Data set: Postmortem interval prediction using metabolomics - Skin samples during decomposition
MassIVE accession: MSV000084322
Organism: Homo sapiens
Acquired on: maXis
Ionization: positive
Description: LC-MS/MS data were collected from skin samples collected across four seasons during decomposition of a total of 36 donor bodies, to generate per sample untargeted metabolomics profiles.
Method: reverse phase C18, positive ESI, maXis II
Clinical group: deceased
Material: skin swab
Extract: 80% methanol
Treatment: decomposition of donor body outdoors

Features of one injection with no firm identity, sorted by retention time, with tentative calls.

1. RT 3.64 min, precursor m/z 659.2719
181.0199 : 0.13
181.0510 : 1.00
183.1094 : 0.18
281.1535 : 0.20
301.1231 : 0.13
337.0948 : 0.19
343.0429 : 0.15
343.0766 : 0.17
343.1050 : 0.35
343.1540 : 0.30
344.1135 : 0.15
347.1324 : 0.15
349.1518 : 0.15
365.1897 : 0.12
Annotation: C34H43O13+; most likely C34H42O13 as [M+H]+. No structure assigned. A better scan would help confirm this.
Ranked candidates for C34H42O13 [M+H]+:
- COc1cc(C(=O)OCC2OC(OC(CCc3ccc(O)cc3)CC(O)CCc3ccc(O)cc3)C(O)C(O)C2O)cc(OC)c1O (in silico) 0.14
- none of these 0.86

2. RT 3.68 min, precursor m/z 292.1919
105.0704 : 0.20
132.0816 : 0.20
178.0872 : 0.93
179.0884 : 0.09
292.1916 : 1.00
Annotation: Fragments: 178.0872 C10H12NO2+, 132.0816 C9H10N+, 105.0704 C8H9+. C17H26NO3+; most likely C17H25NO3 as [M+H]+. No structure assigned. Likely class: Carboxylic acids and derivatives.
Ranked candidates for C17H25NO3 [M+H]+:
- CCCCCC(=O)CC(NCCc1ccccc1)C(=O)O (in silico) 0.18
- none of these 0.82

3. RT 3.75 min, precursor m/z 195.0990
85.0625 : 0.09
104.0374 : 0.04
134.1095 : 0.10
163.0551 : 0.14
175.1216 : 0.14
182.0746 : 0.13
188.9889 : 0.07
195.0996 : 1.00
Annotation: Best ion formula, uncertain: C11H15O3+. A better scan would help confirm this.

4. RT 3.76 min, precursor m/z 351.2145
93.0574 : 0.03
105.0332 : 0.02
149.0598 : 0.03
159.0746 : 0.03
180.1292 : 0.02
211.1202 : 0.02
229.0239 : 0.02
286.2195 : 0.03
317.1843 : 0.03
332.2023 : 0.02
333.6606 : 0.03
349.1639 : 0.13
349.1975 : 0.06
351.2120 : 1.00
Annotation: Best ion formula, uncertain: C18H32NaO5+. A better scan would help confirm this.

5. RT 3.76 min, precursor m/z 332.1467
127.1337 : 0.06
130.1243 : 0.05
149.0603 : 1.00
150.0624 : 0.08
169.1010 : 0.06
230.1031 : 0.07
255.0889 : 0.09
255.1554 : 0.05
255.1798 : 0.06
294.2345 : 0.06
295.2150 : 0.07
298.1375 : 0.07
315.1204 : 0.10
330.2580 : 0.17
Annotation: The ion is C18H22NO5+. A better scan would help confirm this.

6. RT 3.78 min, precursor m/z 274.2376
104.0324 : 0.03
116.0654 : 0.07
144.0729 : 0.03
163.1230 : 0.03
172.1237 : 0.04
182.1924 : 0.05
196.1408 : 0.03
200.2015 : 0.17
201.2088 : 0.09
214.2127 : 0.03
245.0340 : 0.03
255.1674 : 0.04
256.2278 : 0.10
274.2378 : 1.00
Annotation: Fragment formulas: 256.2278 C15H30NO2+, 200.2015 C12H26NO+, 182.1924 C12H24N+. Best ion formula, uncertain: C15H32NO3+.

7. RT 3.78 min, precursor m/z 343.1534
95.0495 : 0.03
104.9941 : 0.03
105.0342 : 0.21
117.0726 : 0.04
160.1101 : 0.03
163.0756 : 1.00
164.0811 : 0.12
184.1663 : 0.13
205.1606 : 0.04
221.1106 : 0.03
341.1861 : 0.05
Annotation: Tentatively Di(propylene glycol) dibenzoate, CC(COCC(C)OC(=O)c1ccccc1)OC(=O)c1ccccc1 (C20H22O5, [M+H]+). A better scan would help confirm this.
Ranked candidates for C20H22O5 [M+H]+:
- Di(propylene glycol) dibenzoate, CC(COCC(C)OC(=O)c1ccccc1)OC(=O)c1ccccc1 0.53
- 2-(2-benzoyloxypropoxy)propyl benzoate, CC(COC(=O)c1ccccc1)OCC(C)OC(=O)c1ccccc1 0.05
- 3-(3-benzoyloxypropoxy)propyl benzoate, O=C(OCCCOCCCOC(=O)c1ccccc1)c1ccccc1 0.05
- none of these 0.37

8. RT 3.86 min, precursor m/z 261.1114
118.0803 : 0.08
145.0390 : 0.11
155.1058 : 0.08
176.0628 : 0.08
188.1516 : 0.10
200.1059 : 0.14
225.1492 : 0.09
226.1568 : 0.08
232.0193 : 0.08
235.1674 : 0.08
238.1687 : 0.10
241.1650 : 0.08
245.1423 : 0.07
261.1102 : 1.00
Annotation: Best ion formula, uncertain: C13H18NaO4+. This ion alone may not settle the call.

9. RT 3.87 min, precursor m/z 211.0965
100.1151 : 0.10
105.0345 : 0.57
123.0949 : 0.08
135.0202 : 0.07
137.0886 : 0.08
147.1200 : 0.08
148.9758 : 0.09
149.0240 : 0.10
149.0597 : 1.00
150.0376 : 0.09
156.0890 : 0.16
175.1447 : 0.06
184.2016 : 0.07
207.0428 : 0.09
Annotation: Tentatively 2-(2-Hydroxyethoxy)ethyl benzoate, O=C(OCCOCCO)c1ccccc1 (C11H14O4, [M+H]+).
Ranked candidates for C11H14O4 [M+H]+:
- 2-(2-Hydroxyethoxy)ethyl benzoate, O=C(OCCOCCO)c1ccccc1 0.60
- none of these 0.40

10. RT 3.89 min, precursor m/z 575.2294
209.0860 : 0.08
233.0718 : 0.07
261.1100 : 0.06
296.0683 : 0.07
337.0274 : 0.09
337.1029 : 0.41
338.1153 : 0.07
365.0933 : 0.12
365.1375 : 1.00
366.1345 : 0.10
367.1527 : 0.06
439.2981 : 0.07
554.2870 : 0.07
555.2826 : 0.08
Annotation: Best ion formula, uncertain: C31H36NaO9+. A better scan would help confirm this.

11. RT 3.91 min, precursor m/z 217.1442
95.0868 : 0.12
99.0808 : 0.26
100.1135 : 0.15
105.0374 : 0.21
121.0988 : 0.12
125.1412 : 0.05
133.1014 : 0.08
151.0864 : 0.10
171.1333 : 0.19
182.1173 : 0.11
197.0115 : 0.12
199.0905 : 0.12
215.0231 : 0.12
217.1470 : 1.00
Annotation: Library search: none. No confident formula. By mass alone: 100.1135 C6H14N+, 95.0868 C7H11+.

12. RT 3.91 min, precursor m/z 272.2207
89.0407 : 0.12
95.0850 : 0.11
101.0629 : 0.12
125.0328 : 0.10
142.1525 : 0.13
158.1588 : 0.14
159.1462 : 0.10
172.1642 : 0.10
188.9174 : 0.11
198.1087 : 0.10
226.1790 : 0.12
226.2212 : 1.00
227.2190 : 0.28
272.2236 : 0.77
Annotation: Fragments: 226.1790 C13H24NO2+, 95.0850 C7H11+. Best ion formula, uncertain: C15H30NO3+. Much of the strong signal is not assigned to this ion.

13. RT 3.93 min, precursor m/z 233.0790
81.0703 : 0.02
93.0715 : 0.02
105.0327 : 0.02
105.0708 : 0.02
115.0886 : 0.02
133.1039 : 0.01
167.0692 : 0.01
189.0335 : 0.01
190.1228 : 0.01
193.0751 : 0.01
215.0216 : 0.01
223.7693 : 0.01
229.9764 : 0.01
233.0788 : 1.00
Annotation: Best ion formula, uncertain: C11H14NaO4+. This ion alone may not settle the call.

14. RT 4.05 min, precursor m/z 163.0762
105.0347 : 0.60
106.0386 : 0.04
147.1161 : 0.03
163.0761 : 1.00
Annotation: Best ion formula, uncertain: C10H11O2+.
Ranked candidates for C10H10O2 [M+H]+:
- Allyl benzoate, C=CCOC(=O)c1ccccc1 0.32
- none of these 0.68

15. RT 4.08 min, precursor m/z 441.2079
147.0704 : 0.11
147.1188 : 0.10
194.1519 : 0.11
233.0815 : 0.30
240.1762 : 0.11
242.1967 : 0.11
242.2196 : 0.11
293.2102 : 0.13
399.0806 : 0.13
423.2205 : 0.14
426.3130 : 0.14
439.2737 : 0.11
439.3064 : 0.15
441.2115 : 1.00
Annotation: Best ion formula, uncertain: C20H34NaO9+. This ion alone may not settle the call.

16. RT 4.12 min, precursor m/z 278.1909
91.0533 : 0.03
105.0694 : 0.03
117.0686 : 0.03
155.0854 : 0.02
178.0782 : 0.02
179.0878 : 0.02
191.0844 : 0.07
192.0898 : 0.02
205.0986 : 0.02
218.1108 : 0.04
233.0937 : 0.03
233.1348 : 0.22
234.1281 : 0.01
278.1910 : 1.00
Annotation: The ion is C20H24N+. A better scan would help confirm this.

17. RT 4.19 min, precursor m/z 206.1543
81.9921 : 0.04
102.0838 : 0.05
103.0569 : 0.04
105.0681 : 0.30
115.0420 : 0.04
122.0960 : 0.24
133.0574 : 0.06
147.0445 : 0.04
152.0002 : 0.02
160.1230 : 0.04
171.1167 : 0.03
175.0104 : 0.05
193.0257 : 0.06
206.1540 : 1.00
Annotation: Tentatively N-(2-phenylethyl)pentanamide, CCCCC(=O)NCCc1ccccc1 (C13H19NO, [M+H]+).

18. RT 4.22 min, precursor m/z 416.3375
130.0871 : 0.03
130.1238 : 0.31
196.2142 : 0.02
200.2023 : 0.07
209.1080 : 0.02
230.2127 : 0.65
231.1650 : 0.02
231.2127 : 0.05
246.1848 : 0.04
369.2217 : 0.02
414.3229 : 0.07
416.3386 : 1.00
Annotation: Best ion formula, uncertain: C23H46NO5+. A better scan would help confirm this.

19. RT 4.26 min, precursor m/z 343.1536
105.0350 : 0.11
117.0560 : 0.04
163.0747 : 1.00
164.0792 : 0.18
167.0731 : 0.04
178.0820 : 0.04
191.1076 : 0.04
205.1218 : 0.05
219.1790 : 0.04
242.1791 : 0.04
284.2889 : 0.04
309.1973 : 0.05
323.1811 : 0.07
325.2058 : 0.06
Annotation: Peaks explained: 205.1218 C13H17O2+, 191.1076 C12H15O2+, 163.0747 C10H11O2+, 105.0350 C7H5O+. [M+H]+ of C20H22O5, probably Di(propylene glycol) dibenzoate, CC(COCC(C)OC(=O)c1ccccc1)OC(=O)c1ccccc1.
Ranked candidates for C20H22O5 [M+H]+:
- Di(propylene glycol) dibenzoate, CC(COCC(C)OC(=O)c1ccccc1)OC(=O)c1ccccc1 0.83
- 2-(2-benzoyloxypropoxy)propyl benzoate, CC(COC(=O)c1ccccc1)OCC(C)OC(=O)c1ccccc1 0.05
- none of these 0.12

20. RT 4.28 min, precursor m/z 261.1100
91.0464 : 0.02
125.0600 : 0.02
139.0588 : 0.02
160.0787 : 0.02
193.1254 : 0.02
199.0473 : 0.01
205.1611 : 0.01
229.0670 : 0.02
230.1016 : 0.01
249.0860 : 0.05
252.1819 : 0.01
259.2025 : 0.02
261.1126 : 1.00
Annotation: Best ion formula, uncertain: C13H18NaO4+. A better scan would help confirm this.

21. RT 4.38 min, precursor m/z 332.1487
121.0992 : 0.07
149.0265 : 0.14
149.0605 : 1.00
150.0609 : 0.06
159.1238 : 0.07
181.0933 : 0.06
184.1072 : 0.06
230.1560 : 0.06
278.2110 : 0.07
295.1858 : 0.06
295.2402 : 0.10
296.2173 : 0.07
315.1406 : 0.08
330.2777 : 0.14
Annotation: The ion is C18H22NO5+. A better scan would help confirm this.

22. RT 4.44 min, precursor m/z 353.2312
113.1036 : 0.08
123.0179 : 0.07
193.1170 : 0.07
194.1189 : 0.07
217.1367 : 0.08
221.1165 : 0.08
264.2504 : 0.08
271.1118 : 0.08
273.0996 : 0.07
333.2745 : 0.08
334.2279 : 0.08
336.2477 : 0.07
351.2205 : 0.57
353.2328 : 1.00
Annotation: Best ion formula, uncertain: C20H33O5+. A better scan would help confirm this.

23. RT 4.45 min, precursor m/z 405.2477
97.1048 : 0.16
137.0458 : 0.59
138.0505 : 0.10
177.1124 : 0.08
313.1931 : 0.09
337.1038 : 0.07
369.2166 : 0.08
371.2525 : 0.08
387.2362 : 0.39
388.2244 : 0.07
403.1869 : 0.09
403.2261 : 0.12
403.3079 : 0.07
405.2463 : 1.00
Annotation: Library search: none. Candidate ion formulas, none certain: C21H33N4O4+, score 0.45. Neutral losses: NH3 to 388.2244, H2O to 387.2362.

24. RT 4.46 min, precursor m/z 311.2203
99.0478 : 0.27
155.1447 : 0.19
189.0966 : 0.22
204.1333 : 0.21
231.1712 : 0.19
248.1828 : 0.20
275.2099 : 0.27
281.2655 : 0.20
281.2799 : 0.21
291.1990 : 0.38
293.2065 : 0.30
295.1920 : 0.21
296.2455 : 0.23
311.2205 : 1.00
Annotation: Best ion formula, uncertain: C18H31O4+. A better scan would help confirm this. Much of the strong signal is not assigned to this ion.

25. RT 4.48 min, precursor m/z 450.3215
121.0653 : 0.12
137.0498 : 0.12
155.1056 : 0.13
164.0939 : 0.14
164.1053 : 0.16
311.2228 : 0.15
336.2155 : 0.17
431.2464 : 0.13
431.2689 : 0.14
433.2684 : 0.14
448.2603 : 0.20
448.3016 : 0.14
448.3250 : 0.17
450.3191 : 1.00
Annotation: Best ion formula, uncertain: C26H44NO5+. A better scan would help confirm this.

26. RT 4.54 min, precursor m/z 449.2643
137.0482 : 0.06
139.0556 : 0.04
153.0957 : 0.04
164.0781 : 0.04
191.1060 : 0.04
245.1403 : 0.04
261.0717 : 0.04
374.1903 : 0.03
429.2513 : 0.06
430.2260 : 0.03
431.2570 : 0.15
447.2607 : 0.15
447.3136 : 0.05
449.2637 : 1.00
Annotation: Best ion formula, uncertain: C22H42O7P+. This spectrum alone may not be enough to confirm it.

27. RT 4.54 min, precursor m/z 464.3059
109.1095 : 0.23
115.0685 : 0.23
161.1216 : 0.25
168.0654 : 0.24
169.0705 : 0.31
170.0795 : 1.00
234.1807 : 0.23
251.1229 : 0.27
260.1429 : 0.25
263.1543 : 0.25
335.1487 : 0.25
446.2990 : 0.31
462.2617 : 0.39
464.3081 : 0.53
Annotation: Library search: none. No confident formula. Neutral losses: H2O to 446.2990.

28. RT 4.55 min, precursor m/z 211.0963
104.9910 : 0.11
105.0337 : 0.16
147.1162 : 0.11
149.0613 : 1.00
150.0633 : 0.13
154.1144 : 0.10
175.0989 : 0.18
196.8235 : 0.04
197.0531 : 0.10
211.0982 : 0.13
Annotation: [M+H]+ of C11H14O4, probably 2-(2-Hydroxyethoxy)ethyl benzoate, O=C(OCCOCCO)c1ccccc1. Likely class: Benzene and substituted derivatives. A better scan would help confirm this.
Ranked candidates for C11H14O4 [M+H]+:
- 2-(2-Hydroxyethoxy)ethyl benzoate, O=C(OCCOCCO)c1ccccc1 0.76
- none of these 0.24

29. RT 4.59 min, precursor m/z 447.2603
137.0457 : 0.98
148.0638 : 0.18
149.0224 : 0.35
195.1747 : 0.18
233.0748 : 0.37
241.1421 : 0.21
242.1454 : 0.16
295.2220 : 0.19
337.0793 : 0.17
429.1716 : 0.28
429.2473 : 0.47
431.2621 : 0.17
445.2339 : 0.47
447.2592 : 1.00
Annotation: The ion is C22H39O9+. A better scan would help confirm this.
